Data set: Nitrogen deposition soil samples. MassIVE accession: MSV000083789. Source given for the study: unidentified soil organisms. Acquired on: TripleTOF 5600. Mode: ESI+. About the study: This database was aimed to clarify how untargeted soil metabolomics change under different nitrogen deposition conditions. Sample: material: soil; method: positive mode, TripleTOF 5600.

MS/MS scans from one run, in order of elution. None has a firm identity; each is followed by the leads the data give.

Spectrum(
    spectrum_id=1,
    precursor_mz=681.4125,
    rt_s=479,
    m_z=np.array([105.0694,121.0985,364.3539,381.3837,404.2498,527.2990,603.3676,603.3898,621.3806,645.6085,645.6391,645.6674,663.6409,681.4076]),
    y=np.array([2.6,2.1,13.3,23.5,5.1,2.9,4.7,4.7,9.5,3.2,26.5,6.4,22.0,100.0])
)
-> Ion formula C42H58NaO6+; adduct and structure open. This ion alone may not settle the call.

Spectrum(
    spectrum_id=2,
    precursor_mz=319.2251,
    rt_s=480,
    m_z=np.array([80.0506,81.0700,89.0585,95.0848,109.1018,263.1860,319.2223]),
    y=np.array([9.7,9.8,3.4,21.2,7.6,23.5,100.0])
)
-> Ion formula C18H32NaO3+; adduct and structure open. This ion alone may not settle the call.
Peak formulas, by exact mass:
- 319.2223 precursor
- 109.1018 C8H13+
- 81.0700 C6H9+

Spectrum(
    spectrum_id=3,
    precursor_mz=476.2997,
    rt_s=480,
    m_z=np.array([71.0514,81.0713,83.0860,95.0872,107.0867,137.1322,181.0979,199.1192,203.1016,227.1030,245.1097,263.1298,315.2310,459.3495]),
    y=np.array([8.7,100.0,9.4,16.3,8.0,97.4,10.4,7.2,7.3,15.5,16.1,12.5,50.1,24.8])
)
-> By mass alone: 107.0867 C8H11+, 95.0872 C7H11+, 83.0860 C6H11+, 81.0713 C6H9+.
